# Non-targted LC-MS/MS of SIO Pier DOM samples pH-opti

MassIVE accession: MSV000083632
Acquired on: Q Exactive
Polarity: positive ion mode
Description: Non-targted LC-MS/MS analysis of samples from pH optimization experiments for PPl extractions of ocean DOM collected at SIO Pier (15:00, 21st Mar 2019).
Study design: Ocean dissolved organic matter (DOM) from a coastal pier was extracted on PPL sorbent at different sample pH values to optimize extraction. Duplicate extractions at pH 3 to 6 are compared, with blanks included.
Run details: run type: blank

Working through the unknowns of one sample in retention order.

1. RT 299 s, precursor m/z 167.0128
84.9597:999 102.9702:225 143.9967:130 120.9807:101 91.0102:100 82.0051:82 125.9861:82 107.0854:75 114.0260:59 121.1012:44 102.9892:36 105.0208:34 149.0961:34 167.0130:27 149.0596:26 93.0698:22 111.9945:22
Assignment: Reads as inorganic or metal-containing ion. (p = 0.80)

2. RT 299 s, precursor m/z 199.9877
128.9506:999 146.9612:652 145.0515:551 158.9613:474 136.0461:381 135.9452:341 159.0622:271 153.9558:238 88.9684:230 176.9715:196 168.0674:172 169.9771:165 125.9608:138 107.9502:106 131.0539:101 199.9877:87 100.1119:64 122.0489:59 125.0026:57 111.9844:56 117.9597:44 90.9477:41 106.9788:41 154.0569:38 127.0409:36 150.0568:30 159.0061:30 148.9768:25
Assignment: Reads as inorganic or metal-containing ion. (p = 0.80)

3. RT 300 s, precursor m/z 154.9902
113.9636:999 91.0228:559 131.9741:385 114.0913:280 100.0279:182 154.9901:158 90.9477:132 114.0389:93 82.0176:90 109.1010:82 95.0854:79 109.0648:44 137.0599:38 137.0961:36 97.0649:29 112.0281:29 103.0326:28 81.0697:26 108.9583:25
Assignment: Reads as iron adduct ion (FeC4H7N2O+). A better scan would help confirm this. (p = 0.90)

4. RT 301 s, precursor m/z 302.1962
101.0596:999[C5H9O2+] 302.1964:871[C15H28NO5+ precursor] 123.0803:617[C8H11O+ loss of C7H17NO4] 179.1068:381 169.0854:324[C9H13O3+ loss of C6H15NO2] 239.1278:290[C13H19O4+ loss of C2H9NO] 109.0645:200[C7H9O+ loss of C8H19NO4] 139.1118:184[C9H15O+ loss of C6H13NO4] 267.1231:182 205.1221:168[C13H17O2+ loss of C2H11NO3] 127.0752:150[C7H11O2+ loss of C8H17NO3] 267.1591:139[C15H23O4+ loss of H2O + NH3] 97.0648:116[C6H9O+] 121.1010:108[C9H13+ loss of C6H15NO5] 249.1115:103 161.1322:100[C12H17+ loss of C3H11NO5] 261.1096:90 223.1317:83 111.0444:81[C6H7O2+ loss of C9H21NO3] 239.1636:79[C14H23O3+ loss of CH5NO2] 111.0797:79[C7H11O+ loss of C8H17NO4] 139.0749:77[C8H11O2+ loss of C7H17NO3] 207.1380:76[C13H19O2+ loss of C2H9NO3] 249.1490:74[C15H21O3+ loss of 2 H2O + NH3] 203.1420:71[C14H19O+ loss of CH9NO4] 132.1013:67 121.0648:66[C8H9O+ loss of C7H19NO4] 261.1811:61
Assignment: Ion C15H28NO5+, likely [M+NH4]+ of C15H24O5; structure open. (p = 0.90)

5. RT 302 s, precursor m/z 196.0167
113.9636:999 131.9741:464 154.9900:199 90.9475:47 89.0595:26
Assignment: Reads as inorganic or metal-containing ion. (p = 0.80)

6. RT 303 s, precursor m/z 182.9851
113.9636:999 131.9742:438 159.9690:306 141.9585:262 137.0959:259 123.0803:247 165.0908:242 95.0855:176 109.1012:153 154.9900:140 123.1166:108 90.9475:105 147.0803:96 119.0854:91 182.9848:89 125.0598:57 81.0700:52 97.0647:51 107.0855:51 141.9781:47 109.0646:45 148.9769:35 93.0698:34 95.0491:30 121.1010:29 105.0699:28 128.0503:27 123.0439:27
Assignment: Reads as iron adduct ion (FeC5H7N2O2+). (p = 0.93)

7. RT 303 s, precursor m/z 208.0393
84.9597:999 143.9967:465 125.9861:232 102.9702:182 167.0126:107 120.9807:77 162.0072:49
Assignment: Reads as calcium adduct ion (CaC7H10N3O2+). (p = 0.80)

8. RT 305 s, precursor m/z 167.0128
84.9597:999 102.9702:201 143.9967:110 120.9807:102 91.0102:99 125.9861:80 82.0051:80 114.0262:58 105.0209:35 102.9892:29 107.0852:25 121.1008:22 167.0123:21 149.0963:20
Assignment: Reads as inorganic or metal-containing ion. (p = 0.80)

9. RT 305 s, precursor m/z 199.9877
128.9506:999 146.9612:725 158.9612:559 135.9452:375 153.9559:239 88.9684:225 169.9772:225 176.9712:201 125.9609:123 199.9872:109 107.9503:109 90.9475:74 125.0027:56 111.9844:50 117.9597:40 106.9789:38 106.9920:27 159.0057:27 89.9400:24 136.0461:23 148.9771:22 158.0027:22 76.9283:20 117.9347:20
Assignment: Reads as inorganic or metal-containing ion. (p = 0.80)

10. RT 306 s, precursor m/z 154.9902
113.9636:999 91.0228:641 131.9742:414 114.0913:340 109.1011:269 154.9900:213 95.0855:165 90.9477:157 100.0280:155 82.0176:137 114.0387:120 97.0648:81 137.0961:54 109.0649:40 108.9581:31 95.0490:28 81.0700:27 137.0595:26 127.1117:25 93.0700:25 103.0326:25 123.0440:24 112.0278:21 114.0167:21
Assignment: Reads as iron adduct ion (FeC4H7N2O+). A better scan would help confirm this. (p = 0.90)

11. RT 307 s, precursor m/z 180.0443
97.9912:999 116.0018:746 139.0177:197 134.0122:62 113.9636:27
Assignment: Reads as calcium adduct ion (CaC6H10N3O+). (p = 0.90)

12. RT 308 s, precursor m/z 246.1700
169.0858:999[C9H13O3+ loss of C3H11NO] 109.0648:580[C7H9O+ loss of C5H15NO3] 123.0802:127[C8H11O+ loss of C4H13NO3] 211.1328:118[C12H19O3+ loss of H2O + NH3] 81.0699:91[C6H9+ loss of C6H15NO4] 193.1222:83[C12H17O2+ loss of 2 H2O + NH3] 111.0440:74[C6H7O2+ loss of C6H17NO2] 205.0826:58 165.1278:43[C11H17O+ loss of CH7NO3] 183.1013:42[C10H15O3+ loss of C2H9NO] 151.0748:40[C9H11O2+ loss of C3H13NO2] 147.1167:39 127.0752:37 124.0833:36 141.0905:35 175.1119:35 165.0910:33 211.0955:33 111.0804:32 137.0966:32 182.1244:32 123.0367:29 95.8785:28 98.1216:28 105.0335:28 141.0548:27 241.2932:26 121.1011:26
Assignment: Ion C12H24NO4+, likely [M+NH4]+ of C12H20O4; structure open. (p = 0.84)

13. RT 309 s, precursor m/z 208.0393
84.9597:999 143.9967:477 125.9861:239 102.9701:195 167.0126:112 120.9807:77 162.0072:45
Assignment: Reads as calcium adduct ion (CaC7H10N3O2+). (p = 0.80)

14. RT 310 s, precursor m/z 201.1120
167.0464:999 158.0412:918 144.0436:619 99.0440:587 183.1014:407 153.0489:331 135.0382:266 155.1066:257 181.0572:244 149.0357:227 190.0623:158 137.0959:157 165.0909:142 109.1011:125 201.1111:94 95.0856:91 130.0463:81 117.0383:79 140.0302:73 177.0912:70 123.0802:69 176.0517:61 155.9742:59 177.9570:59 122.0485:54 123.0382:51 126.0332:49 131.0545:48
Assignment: Ion formula probably C10H17O4+. Some main peaks are unassigned, so the spectrum may be mixed.

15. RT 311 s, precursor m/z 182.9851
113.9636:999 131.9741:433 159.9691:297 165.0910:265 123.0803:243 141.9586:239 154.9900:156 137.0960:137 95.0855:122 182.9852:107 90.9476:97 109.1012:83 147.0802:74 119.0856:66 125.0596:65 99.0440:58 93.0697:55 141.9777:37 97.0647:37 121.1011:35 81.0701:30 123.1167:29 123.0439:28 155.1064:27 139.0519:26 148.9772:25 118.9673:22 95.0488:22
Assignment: Reads as iron adduct ion (FeC5H7N2O2+). (p = 0.93)

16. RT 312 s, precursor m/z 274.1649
193.0857:999[C11H13O3+ loss of C2H11NO2] 151.0752:450 239.0912:379 239.1275:81[C13H19O4+ loss of H2O + NH3] 193.1225:77[C12H17O2+ loss of CH7NO3] 274.1674:66[C13H24NO5+ precursor] 179.1065:63[C11H15O2+ loss of C2H9NO3] 137.0232:49[C7H5O3+ loss of C6H19NO2] 257.1389:48[C13H21O5+ loss of NH3] 233.0784:47 221.1170:42[C13H17O3+ loss of 2 H2O + NH3] 251.0865:40 221.0807:39 211.1328:35 111.0802:30 121.1005:27 187.0290:26 109.0645:26 175.1119:25 123.0798:24 111.0441:24 137.0957:23 113.0602:23 139.0752:21
Assignment: Ion C13H24NO5+, likely [M+NH4]+ of C13H20O5; structure open. (p = 0.86)

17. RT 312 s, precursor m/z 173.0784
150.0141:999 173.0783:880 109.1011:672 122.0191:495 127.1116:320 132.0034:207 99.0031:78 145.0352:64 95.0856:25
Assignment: Ion formula probably C6H14NaO4+. This spectrum alone may not be enough to confirm it. Some main peaks are unassigned, so the spectrum may be mixed.

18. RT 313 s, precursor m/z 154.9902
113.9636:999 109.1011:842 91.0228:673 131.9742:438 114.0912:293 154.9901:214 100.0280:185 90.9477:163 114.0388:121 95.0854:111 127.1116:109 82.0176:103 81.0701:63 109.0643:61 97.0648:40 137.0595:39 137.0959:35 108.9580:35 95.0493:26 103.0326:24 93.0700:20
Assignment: Reads as iron adduct ion (FeC4H7N2O+). A better scan would help confirm this. (p = 0.90)

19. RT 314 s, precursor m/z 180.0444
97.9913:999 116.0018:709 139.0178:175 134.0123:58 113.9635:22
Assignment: Reads as calcium adduct ion (CaC6H10N3O+). (p = 0.79)
